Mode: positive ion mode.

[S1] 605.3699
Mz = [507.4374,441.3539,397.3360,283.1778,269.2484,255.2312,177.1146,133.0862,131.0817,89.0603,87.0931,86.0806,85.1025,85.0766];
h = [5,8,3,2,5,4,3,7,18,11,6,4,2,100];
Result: Fragments with one fitting formula: 133.0862 C6H13O3+, 131.0817 C5H11N2O2+, 89.0603 C4H9O2+, 85.0766 C4H9N2+. Formula: undetermined. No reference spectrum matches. tR 6.4 min.

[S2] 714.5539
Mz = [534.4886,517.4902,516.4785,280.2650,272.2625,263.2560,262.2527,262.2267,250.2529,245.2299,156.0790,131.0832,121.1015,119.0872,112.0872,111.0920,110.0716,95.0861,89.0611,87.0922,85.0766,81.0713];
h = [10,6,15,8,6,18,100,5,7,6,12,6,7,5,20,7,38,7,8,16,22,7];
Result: Fragments with one fitting formula: 121.1015 C9H13+, 112.0872 C5H10N3+, 111.0920 C6H11N2+, 110.0716 C5H8N3+, 95.0861 C7H11+, 87.0922 C4H11N2+, 85.0766 C4H9N2+. Possible markers: 110.0716 (histidine immonium). Formula: undetermined. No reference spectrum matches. tR 6.4 min.

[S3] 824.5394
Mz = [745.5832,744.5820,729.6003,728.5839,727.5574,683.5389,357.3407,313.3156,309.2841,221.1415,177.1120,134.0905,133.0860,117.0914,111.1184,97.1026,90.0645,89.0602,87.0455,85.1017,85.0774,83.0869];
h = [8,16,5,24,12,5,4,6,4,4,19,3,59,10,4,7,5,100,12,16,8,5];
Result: Ion C38H82NO15S+, likely [M+NH4]+ of C38H78O15S; structure open. (p = 0.73). tR 6.5 min.
Chance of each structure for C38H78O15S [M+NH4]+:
0.16 CCCCCCCCCCCCCCCCOCCOCCOCCOCCOCCOCCOCCOCCOCCOCCOCCOS(=O)(=O)O (in silico)
0.84 other
Annotated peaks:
85.1017 C6H13+
89.0602 C4H9O2+
117.0914 C6H13O2+
133.0860 C6H13O3+
177.1120 C8H17O4+
727.5574 C38H79O12+ loss of H3NO3S

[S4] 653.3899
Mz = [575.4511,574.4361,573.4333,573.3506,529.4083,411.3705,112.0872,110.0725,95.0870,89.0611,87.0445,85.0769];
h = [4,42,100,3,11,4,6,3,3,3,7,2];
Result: Likely CCCCCCCCCCCCCCCCOCCOCCOCCOCCOCCOCCOCCOS(=O)(=O)O or a close isomer (C30H62O11S, [M+Na]+). (p = 0.71). tR 6.5 min.
Chance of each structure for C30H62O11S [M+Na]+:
0.71 CCCCCCCCCCCCCCCCOCCOCCOCCOCCOCCOCCOCCOS(=O)(=O)O
0.29 other
Annotated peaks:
87.0445 C4H7O2+
529.4083 C28H58NaO7+
573.4333 C30H62NaO8+ loss of SO3

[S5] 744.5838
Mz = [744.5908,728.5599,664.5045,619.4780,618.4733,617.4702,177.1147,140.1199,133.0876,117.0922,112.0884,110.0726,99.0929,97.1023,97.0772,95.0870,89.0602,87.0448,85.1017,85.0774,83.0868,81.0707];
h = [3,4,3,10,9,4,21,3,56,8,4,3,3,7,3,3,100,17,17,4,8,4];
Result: Fragments with one fitting formula: 89.0602 C4H9O2+, 87.0448 C4H7O2+, 85.1017 C6H13+. Possible markers: 89.0602 (polyethylene glycol unit). Formula: undetermined. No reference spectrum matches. tR 6.6 min.

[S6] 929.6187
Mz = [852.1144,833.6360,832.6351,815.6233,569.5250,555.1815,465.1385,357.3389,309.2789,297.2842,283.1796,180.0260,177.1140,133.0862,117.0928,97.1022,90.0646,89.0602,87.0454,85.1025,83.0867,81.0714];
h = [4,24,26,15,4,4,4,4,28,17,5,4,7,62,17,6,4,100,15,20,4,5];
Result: Fragments with one fitting formula: 133.0862 C6H13O3+, 89.0602 C4H9O2+. Possible markers: 133.0862 (polyethylene glycol unit), 89.0602 (polyethylene glycol unit). Formula: undetermined. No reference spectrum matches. tR 6.6 min.

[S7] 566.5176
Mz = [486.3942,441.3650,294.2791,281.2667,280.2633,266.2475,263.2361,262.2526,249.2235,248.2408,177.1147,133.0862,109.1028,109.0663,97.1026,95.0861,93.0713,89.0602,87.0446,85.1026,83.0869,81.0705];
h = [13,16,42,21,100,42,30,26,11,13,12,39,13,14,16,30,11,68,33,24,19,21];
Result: Fragments with one fitting formula: 133.0862 C6H13O3+, 95.0861 C7H11+, 89.0602 C4H9O2+, 87.0446 C4H7O2+, 81.0705 C6H9+. Possible markers: 133.0862 (polyethylene glycol unit), 89.0602 (polyethylene glycol unit). Formula: undetermined. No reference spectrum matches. tR 6.6 min.

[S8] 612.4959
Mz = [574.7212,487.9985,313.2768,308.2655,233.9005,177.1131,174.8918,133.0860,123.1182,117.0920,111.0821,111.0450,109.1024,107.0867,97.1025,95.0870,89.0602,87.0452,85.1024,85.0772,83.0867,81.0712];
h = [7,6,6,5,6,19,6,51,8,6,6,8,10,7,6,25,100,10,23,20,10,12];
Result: Fragments with one fitting formula: 133.0860 C6H13O3+, 89.0602 C4H9O2+. Possible markers: 133.0860 (polyethylene glycol unit), 89.0602 (polyethylene glycol unit). Formula: undetermined. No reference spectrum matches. tR 6.7 min.

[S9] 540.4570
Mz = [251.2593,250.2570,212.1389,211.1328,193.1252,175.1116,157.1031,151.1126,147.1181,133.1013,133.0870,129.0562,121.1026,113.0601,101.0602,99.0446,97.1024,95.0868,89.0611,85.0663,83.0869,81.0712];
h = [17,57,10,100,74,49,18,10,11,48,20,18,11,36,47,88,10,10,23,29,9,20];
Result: Fragments with one fitting formula: 151.1126 C10H15O+, 133.1013 C10H13+, 113.0601 C6H9O2+, 101.0602 C5H9O2+, 99.0446 C5H7O2+. Formula: undetermined. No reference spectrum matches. tR 6.7 min.

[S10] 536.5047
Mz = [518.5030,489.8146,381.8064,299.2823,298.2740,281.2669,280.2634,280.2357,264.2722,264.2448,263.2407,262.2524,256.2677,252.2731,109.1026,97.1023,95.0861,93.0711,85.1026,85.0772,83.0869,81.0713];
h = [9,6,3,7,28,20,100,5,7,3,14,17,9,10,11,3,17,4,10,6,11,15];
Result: Ion formula probably C34H66NO3+. A better scan would help confirm this. (p = 0.83). tR 6.7 min.
Annotated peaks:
95.0861 C7H11+
262.2524 C18H32N+
280.2634 C18H34NO+
298.2740 C18H36NO2+

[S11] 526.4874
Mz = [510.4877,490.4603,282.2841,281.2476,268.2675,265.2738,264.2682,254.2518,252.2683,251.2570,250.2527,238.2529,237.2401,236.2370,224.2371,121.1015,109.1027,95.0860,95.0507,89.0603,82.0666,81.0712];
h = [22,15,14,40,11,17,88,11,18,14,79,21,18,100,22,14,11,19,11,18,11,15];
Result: Fragments with one fitting formula: 121.1015 C9H13+, 95.0860 C7H11+, 89.0603 C4H9O2+. Possible markers: 89.0603 (polyethylene glycol unit). Formula: undetermined. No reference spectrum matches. tR 6.7 min.

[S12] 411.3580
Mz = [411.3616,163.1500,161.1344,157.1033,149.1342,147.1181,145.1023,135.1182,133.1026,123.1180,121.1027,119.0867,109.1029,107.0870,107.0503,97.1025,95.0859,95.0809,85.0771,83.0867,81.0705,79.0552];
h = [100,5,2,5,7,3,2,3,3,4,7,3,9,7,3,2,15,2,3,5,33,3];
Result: Fragments with one fitting formula: 95.0859 C7H11+, 81.0705 C6H9+. Ranked ion formulas (unconfirmed): C24H47N2O3+ (21% of fragment height). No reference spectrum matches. tR 6.8 min.

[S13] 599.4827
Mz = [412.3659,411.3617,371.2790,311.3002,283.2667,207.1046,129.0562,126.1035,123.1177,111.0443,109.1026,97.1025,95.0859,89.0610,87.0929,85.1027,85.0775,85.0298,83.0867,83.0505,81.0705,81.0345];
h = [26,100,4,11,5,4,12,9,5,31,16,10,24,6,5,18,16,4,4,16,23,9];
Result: Fragments with one fitting formula: 123.1177 C9H15+, 111.0443 C6H7O2+, 95.0859 C7H11+, 81.0705 C6H9+. Ranked ion formulas (unconfirmed): C42H63O2+ (40% of fragment height). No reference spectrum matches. tR 6.8 min.

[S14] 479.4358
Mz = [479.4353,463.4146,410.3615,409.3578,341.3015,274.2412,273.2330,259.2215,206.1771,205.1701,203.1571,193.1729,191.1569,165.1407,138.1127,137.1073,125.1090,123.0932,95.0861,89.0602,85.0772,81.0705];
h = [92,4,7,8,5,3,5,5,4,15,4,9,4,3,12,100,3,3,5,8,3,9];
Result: Ranked ion formulas (unconfirmed): C33H55N2+ (44% of fragment height). Under C33H55N2+: fragment formulas: 409.3578 C28H45N2+, 273.2330 C18H29N2+, 205.1701 C13H21N2+, 137.1073 C8H13N2+, 95.0861 C7H11+, 81.0705 C6H9+. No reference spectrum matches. tR 6.8 min.

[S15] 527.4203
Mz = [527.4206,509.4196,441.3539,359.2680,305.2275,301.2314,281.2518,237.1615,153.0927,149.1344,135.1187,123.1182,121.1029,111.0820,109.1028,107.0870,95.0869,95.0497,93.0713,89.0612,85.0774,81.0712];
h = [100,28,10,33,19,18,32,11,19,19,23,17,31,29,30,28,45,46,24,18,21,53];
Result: Ion formula probably C33H55N2O3+. tR 6.8 min.

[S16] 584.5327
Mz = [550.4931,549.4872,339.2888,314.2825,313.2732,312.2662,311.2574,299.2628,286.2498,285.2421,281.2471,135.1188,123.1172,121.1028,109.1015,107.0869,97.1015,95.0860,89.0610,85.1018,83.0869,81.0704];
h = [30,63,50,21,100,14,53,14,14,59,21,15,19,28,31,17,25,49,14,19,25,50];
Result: Fragments with one fitting formula: 123.1172 C9H15+, 109.1015 C8H13+, 97.1015 C7H13+, 95.0860 C7H11+, 85.1018 C6H13+, 81.0704 C6H9+. Formula: undetermined. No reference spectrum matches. tR 6.8 min.

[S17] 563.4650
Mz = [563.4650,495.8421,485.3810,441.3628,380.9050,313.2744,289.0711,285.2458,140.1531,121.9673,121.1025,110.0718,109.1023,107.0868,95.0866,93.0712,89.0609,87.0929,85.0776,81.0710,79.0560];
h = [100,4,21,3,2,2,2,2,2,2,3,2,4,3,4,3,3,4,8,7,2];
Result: Ion formula probably C33H64NaO5+. Another ion of the same compound would help confirm this. tR 6.8 min.

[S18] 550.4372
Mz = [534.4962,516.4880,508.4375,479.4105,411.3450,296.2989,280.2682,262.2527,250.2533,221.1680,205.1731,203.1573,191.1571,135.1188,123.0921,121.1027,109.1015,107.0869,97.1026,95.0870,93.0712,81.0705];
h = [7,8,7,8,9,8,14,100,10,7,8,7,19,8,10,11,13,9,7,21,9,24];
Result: Ion formula probably C35H56N3O2+. (p = 0.57). tR 6.8 min.
Annotated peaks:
81.0705 C6H9+
109.1015 C8H13+
123.0921 C7H11N2+
250.2533 C17H32N+
262.2527 C18H32N+

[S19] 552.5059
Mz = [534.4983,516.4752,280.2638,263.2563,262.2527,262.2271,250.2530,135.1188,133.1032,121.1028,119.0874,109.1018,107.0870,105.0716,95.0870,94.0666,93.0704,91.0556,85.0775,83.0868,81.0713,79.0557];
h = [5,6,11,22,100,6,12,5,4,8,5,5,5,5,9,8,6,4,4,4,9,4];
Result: Fragments with one fitting formula: 109.1018 C8H13+, 93.0704 C7H9+. Formula: undetermined. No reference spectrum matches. tR 6.8 min.

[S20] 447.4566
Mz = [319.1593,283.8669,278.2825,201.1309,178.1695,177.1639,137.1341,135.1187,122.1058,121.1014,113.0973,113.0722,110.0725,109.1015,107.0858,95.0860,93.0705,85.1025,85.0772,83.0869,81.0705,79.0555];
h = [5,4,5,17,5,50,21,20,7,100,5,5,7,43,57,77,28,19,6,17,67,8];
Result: Ranked ion formulas (unconfirmed): C31H59O+ (59% of fragment height). Under C31H59O+: peaks explained: 177.1639 C13H21+, 121.1014 C9H13+, 109.1015 C8H13+, 107.0858 C8H11+, 95.0860 C7H11+, 93.0705 C7H9+, 81.0705 C6H9+. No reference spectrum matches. tR 6.9 min.

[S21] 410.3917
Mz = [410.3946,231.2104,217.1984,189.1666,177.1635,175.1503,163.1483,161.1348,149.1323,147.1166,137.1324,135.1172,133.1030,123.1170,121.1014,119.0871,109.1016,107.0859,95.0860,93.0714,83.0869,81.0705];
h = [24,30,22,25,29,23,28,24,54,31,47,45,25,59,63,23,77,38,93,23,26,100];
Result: Fragments with one fitting formula: 163.1483 C12H19+, 149.1323 C11H17+, 147.1166 C11H15+, 137.1324 C10H17+, 135.1172 C10H15+, 123.1170 C9H15+, 121.1014 C9H13+, 109.1016 C8H13+, 107.0859 C8H11+, 95.0860 C7H11+, 81.0705 C6H9+. Formula: undetermined. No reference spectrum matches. tR 6.9 min.

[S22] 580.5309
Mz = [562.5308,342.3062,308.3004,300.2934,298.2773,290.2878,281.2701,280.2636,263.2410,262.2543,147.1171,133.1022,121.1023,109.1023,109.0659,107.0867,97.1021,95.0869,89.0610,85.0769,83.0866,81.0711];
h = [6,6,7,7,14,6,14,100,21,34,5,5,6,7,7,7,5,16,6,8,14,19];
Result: Probably Cer 36:2;O3, C36H69NO4, as [M+H]+. (p = 0.72). tR 6.9 min.
Annotated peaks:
83.0866 C6H11+
97.1021 C7H13+
109.0659 C7H9O+
109.1023 C8H13+
121.1023 C9H13+
133.1022 C10H13+
147.1171 C11H15+
262.2543 C18H32N+
280.2636 C18H34NO+

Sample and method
Sample origin: Homo sapiens
Mass spectrometer: Q Exactive
Preparation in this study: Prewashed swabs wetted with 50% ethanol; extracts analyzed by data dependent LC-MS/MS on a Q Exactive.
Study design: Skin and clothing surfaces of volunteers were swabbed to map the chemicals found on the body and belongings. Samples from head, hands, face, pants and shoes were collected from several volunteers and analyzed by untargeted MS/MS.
Sample: extract: 50% ethanol swab; material: skin and surface swab
Dataset: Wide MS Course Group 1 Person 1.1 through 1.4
